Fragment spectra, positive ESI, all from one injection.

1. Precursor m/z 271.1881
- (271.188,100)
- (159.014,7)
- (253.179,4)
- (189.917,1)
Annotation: Ion formula C13H28NaO4+; adduct and structure open. Another ion of the same compound would help confirm this. tR 4.4 min.

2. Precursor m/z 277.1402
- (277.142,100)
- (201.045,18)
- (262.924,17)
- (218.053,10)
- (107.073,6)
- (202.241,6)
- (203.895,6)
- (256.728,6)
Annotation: Ion formula C14H22NaO4+; adduct and structure open. Another ion of the same compound would help confirm this. tR 4.5 min.

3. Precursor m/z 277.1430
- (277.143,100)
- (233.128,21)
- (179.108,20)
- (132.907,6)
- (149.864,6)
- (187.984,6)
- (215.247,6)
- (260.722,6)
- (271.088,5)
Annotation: Ion formula C14H22NaO4+; adduct and structure open. Another ion of the same compound would help confirm this. tR 4.5 min.

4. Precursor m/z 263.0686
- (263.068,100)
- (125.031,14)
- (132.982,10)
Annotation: Tentative composition C15H12NaO3+. Another ion of the same compound would help confirm this. tR 4.8 min.

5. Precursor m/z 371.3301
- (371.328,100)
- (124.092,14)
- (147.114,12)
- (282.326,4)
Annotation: Ion formula C21H43N2O3+; adduct and structure open. A better scan would help confirm this. Confidence 0.94. tR 5.3 min.
Peak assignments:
- 147.114: C6H15N2O2+
- 371.328: C21H43N2O3+ (precursor)

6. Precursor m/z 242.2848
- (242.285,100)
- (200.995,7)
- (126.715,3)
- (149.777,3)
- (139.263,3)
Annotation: Ion formula C16H36N+; adduct and structure open. A better scan would help confirm this. tR 6.2 min.

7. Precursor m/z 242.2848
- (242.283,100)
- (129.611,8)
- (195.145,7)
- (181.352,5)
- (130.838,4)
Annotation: Ion formula C16H36N+; adduct and structure open. A better scan would help confirm this. tR 6.3 min.

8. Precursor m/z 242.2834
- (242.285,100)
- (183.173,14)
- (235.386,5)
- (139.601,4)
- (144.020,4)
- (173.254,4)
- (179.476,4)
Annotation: Ion formula C16H36N+; adduct and structure open. A better scan would help confirm this. tR 6.3 min.

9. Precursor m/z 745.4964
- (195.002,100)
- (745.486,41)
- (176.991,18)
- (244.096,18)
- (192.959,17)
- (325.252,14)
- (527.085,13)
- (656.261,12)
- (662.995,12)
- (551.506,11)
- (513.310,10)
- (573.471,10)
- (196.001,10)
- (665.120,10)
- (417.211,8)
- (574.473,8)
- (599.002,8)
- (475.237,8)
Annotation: C38H75NaO10P+; most likely C38H75O10P as [M+Na]+. No structure assigned. Class: Glycerophospholipids. Confidence 0.88. tR 6.5 min.
Peak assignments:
- 176.991: C3H7NaO5P+
- 195.002: C3H9NaO6P+
- 475.237: C21H41NaO8P+
- 551.506: C35H67O4+

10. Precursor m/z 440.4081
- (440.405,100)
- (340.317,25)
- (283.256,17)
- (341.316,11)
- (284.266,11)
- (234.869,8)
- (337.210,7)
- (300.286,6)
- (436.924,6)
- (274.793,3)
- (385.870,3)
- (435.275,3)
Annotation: Tentative composition C27H54NO3+. A better scan would help confirm this. tR 6.7 min.

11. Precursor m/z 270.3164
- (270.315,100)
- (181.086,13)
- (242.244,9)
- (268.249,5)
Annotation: Tentative composition C18H40N+. tR 6.8 min.

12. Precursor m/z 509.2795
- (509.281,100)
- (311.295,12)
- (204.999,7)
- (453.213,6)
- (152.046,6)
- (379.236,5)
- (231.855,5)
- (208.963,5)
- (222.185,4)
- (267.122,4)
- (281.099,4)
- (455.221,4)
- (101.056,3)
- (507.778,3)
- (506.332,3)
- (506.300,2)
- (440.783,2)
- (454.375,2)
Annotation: Tentative composition C29H43NaO4P+. Another ion of the same compound would help confirm this. tR 6.8 min.

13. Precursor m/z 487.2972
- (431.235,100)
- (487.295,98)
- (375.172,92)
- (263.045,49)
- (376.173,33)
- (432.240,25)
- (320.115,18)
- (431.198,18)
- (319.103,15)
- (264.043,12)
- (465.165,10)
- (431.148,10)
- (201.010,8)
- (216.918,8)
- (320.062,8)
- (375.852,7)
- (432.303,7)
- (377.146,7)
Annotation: Tentatively CC(C)(C)c1cc2c(c(C(C)(C)C)c1)OP(=O)(O)Oc1c(cc(C(C)(C)C)cc1C(C)(C)C)C2 (C29H43O4P, [M+H]+). Class: Organic phosphoric acids and derivatives. Confidence 0.54. tR 6.9 min.
Ranked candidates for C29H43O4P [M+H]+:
- CC(C)(C)c1cc2c(c(C(C)(C)C)c1)OP(=O)(O)Oc1c(cc(C(C)(C)C)cc1C(C)(C)C)C2 (54%)
- COP1(=O)Oc2c(cc(C(C)(C)C)cc2C(C)(C)C)-c2cc(C(C)(C)C)cc(C(C)(C)C)c2O1 (3%)
- CC(C)(C)c1cc(C(C)(C)C)c2cc1Cc1cc(c(C(C)(C)C)cc1C(C)(C)C)OP(=O)(O)O2 (3%)
- something else (40%)
Peak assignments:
- 263.045: C13H12O4P+
- 375.172: C21H28O4P+
- 431.235: C25H36O4P+
- 487.295: C29H44O4P+ (precursor)

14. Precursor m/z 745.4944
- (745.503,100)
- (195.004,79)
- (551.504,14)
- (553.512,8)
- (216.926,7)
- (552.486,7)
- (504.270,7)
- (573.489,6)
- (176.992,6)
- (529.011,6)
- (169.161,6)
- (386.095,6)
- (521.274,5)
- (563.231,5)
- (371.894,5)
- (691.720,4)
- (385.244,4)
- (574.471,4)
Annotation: Tentative composition C38H75NaO10P+. tR 6.9 min.

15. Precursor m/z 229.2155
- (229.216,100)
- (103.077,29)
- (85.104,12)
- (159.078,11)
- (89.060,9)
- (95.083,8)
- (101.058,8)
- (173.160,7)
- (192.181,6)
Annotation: [M+H]+ of C14H28O2; a weak lead is Myristic acid, CCCCCCCCCCCCCC(=O)O or something close to it. Class: Fatty Acyls. Confidence 0.51. tR 7.0 min.
Ranked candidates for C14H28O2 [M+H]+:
- Ethyl dodecanoate, CCCCCCCCCCCC(=O)OCC (22%)
- Myristic acid, CCCCCCCCCCCCCC(=O)O (14%)
- something else (64%)
Peak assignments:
- 101.058: C5H9O2+
- 103.077: C5H11O2+
- 229.216: C14H29O2+ (precursor)

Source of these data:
Organism or sample type: Staphylococcus aureus
Instrument: maXis
Clinical group: atopic dermatitis
Extract: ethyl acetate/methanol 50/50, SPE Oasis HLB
Material: bacterial isolate extract
Data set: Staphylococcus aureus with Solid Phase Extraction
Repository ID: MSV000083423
